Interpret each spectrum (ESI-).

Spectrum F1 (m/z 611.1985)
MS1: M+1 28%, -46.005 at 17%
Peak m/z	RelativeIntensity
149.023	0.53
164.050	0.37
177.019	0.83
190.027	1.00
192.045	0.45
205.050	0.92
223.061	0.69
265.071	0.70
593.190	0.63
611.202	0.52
Tentative formulas, best first: C20H41N2O15P2- (93% of fragment height). tR 5.3 min. Collision energy 40.

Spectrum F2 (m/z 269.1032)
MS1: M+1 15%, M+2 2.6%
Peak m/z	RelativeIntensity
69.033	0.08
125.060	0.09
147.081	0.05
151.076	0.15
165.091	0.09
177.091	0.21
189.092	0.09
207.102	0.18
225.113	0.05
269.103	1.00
Precursor loses CO2 to 225.113. tR 5.3 min. Collision energy 40.

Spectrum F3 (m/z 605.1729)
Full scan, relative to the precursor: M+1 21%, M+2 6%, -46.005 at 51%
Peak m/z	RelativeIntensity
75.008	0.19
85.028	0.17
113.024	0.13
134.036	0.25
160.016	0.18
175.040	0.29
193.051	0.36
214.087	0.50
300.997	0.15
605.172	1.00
Best ion formula, uncertain: C25H33O17-. tR 5.3 min. Collision energy 40.
Fragment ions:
- m/z 75.008 C2H3O3-
- m/z 85.028 C4H5O2-
- m/z 113.024 C5H5O3-
- m/z 134.036 C8H6O2-•
- m/z 175.040 C10H7O3-
- m/z 605.172 C25H33O17- (precursor)

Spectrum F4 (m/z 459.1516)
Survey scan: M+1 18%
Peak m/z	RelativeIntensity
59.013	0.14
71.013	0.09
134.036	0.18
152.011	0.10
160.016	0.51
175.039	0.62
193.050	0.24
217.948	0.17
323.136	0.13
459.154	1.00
Unassigned. tR 5.3 min. Collision energy 40.

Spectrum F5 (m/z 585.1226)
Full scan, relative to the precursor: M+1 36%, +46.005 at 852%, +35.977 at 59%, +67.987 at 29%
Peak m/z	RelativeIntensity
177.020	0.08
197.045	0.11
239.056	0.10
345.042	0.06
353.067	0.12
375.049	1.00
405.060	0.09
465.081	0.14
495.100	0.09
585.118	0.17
Composition C26H26NaO14-; not identified further. Another ion of the same compound would help confirm this. tR 5.3 min. Collision energy 40.

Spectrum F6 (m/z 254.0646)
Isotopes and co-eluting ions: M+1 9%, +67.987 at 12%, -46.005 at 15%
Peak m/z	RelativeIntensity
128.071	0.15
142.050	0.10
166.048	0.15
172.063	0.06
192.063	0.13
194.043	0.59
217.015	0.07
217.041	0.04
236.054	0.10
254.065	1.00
Precursor loses C2H4O2 to 194.043. tR 5.3 min. Collision energy 40.

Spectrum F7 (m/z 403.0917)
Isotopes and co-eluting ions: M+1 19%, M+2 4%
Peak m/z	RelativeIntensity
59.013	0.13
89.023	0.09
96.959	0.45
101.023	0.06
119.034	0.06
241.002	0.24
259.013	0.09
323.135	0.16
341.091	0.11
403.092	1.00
No annotation. tR 5.3 min. Collision energy 40.

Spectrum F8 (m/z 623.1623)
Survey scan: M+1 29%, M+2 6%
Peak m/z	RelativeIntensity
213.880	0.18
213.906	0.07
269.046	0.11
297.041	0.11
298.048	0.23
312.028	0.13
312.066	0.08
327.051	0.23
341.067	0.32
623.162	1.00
Tentative formulas, best first: C20H37N2O16P2- (90% of fragment height). tR 5.3 min. Collision energy 40.

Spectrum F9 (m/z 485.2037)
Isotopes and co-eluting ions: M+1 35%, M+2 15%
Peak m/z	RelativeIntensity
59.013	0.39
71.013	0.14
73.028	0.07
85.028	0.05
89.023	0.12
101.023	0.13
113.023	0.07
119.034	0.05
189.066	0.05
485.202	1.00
Likely formula C23H34O11 ([M-H]-, ion C23H33O11-). tR 5.3 min. Collision energy 40.
Fragment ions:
- m/z 59.013 C2H3O2-
- m/z 71.013 C3H3O2-
- m/z 73.028 C3H5O2-
- m/z 85.028 C4H5O2-
- m/z 89.023 C3H5O3-
- m/z 101.023 C4H5O3-
- m/z 113.023 C5H5O3-
- m/z 119.034 C4H7O4-
- m/z 485.202 C23H33O11- (precursor)

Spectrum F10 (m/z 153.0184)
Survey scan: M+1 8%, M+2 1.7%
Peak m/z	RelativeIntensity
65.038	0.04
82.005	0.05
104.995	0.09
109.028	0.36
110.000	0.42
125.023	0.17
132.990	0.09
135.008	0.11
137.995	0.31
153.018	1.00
Likely formula C7H6O4 ([M-H]-, ion C7H5O4-). tR 5.3 min. Collision energy 40.
Candidates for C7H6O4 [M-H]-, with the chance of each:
- neopatulin, O=C1C=C2COC(O)C=C2O1, p=0.09
- 2-methoxy-7,8-dioxabicyclo[4.2.0]octa-1(6),2,4-trien-3-ol, COc1c(O)ccc2ooc12, p=0.06
- 3,4,5-trihydroxycyclohepta-2,4,6-trien-1-one, O=c1ccc(O)c(O)c(O)c1, p=0.04
- not listed, p=0.81
Fragment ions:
- m/z 65.038 C5H5- (C2O4 lost)
- m/z 82.005 C4H2O2-•
- m/z 109.028 C6H5O2- (CO2 lost)
- m/z 125.023 C6H5O3- (CO lost)
- m/z 153.018 C7H5O4- (precursor)

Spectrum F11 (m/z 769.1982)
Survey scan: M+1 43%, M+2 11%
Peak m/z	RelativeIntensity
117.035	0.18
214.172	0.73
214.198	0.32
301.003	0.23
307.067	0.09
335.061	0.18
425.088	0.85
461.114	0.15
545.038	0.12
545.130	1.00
Best ion formula, uncertain: C37H37O18-. tR 5.3 min. Collision energy 40.

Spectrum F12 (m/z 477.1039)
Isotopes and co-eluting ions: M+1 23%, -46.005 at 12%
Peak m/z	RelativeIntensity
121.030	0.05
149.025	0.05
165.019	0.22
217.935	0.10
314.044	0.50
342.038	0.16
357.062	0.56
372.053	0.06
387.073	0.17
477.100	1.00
Composition C22H21O12-; not identified further. tR 5.3 min. Collision energy 40.

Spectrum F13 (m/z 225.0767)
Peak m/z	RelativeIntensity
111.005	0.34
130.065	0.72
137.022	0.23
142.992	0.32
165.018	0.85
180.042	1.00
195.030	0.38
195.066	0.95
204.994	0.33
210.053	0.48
Precursor loses CH2O to 195.066. The spectrum may be mixed. tR 5.3 min. Collision energy 40.

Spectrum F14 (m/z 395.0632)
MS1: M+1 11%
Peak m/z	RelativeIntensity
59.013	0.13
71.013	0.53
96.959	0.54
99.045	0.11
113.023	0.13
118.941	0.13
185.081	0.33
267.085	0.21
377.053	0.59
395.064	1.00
Best ion formula, uncertain: C14H19O11S-. tR 5.3 min. Collision energy 40.
Fragment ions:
- m/z 59.013 C2H3O2-
- m/z 71.013 C3H3O2-
- m/z 96.959 HO4S-
- m/z 99.045 C5H7O2-
- m/z 113.023 C5H5O3-
- m/z 185.081 C9H13O4-
- m/z 267.085 C13H15O6-
- m/z 377.053 C14H17O10S- (H2O lost)
- m/z 395.064 C14H19O11S- (precursor)

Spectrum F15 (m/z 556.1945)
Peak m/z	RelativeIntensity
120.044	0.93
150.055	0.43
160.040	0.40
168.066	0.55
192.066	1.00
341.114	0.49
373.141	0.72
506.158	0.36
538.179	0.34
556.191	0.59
Precursor loses H2O to 538.179. tR 5.4 min. Collision energy 40.

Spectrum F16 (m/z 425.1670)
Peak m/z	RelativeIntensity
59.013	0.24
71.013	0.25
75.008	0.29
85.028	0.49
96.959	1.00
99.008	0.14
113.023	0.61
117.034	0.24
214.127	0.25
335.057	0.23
No confident match or formula. The spectrum may be mixed. tR 5.4 min. Collision energy 40.

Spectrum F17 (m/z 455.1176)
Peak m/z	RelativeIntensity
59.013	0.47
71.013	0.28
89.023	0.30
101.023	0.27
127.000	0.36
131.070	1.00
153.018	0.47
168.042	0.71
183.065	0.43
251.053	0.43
No confident match or formula. The spectrum may be mixed. tR 5.4 min. Collision energy 40.

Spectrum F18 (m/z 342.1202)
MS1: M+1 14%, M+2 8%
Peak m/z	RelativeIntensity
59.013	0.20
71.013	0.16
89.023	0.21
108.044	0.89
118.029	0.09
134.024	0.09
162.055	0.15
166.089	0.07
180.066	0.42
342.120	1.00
Precursor loses C6H10O5 to 180.066, C6H12O6 to 162.055. tR 5.4 min. Collision energy 40.

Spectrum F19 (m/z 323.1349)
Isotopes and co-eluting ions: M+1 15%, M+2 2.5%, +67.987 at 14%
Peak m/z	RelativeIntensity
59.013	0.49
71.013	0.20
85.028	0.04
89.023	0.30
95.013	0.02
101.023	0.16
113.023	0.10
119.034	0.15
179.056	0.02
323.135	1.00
Unassigned. tR 5.4 min. Collision energy 40.

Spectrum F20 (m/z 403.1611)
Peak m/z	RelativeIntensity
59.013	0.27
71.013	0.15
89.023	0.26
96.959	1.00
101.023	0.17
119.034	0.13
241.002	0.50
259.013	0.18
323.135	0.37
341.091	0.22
Best ion formula, uncertain: C18H27O10-. The spectrum may be mixed. tR 5.4 min. Collision energy 40.

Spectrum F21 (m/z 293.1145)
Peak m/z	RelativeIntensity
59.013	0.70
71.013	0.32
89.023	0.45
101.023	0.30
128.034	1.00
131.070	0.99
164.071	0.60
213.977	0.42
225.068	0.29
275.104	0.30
Precursor loses C5H7NO3 to 164.071. The spectrum may be mixed. tR 5.4 min. Collision energy 40.

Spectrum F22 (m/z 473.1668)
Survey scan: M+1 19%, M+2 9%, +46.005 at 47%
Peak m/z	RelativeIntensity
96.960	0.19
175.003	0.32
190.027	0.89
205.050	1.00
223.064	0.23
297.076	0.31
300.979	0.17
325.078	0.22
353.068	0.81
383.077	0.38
No confident match or formula. tR 5.4 min. Collision energy 40.

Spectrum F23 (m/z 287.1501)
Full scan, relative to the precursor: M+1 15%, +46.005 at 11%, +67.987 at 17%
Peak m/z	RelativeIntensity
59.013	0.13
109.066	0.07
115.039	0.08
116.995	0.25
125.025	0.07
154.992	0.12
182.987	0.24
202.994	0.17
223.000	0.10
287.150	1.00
No confident match or formula. tR 5.4 min. Collision energy 40.

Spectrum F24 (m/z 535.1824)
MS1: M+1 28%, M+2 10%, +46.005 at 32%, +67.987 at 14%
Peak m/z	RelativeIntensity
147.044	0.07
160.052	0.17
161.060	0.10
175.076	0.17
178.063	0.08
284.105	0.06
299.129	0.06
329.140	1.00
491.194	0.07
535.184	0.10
Best ion formula, uncertain: C26H31O12-. Another ion of the same compound would help confirm this. tR 5.4 min. Collision energy 40.

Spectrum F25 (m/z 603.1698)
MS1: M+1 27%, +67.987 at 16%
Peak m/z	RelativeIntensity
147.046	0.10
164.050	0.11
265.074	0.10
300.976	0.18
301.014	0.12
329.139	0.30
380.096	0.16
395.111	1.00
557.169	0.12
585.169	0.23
Composition C27H32NaO14-; not identified further. Another ion of the same compound would help confirm this. tR 5.4 min. Collision energy 40.

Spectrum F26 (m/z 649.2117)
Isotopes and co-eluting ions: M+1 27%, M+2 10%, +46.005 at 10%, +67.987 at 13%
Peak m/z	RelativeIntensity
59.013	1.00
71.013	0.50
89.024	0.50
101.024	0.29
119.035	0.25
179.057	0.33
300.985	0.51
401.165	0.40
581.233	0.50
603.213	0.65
Best ion formula, uncertain: C29H38NaO15-. Another ion of the same compound would help confirm this. tR 5.4 min. Collision energy 40.

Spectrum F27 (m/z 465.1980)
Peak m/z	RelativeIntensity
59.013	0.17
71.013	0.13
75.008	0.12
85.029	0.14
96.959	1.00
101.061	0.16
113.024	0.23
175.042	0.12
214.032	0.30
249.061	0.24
Best ion formula, uncertain: C20H33O12-. The spectrum may be mixed. tR 5.4 min. Collision energy 40.
Fragment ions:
- m/z 59.013 C2H3O2-
- m/z 71.013 C3H3O2-
- m/z 75.008 C2H3O3-
- m/z 85.029 C4H5O2-
- m/z 101.061 C5H9O2-
- m/z 113.024 C5H5O3-
- m/z 249.061 C9H13O8-

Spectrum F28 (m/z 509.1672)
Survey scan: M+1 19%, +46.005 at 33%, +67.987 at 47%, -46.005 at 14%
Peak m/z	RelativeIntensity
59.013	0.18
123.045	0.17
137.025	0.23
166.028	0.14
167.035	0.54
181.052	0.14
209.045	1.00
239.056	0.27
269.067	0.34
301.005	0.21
Best ion formula, uncertain: C24H29O12-. Another ion of the same compound would help confirm this. tR 5.4 min. Collision energy 40.
Fragment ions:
- m/z 59.013 C2H3O2-
- m/z 167.035 C8H7O4-
- m/z 209.045 C10H9O5-

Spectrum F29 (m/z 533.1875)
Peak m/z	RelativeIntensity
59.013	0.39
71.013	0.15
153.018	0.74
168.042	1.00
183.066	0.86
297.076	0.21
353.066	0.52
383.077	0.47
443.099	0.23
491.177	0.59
Likely formula C21H30O12 ([M+CH3COO]-, ion C23H33O14-). Another ion of the same compound would help confirm this. The spectrum may be mixed. tR 5.4 min. Collision energy 40.
Fragment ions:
- m/z 59.013 C2H3O2-
- m/z 71.013 C3H3O2-
- m/z 153.018 C7H5O4-
- m/z 168.042 C8H8O4-•
- m/z 183.066 C9H11O4-

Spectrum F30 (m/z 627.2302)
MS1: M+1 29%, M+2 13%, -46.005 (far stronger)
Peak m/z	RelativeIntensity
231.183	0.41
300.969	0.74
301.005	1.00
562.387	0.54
Composition C29H39O15-; not identified further. Another ion of the same compound would help confirm this. tR 5.4 min. Collision energy 40.

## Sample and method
Organism or sample type: Triticum aestivum
Instrument: Thermo Q Exactive HF-X Orbitrap
Study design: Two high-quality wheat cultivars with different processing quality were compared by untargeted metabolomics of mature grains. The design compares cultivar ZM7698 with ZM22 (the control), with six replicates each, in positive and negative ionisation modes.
Strain: Zhoumai 22
Extract: 80% methanol
Material: grain
Method: negative polarity, C18
Sample metadata: sample source: wheat grains
Data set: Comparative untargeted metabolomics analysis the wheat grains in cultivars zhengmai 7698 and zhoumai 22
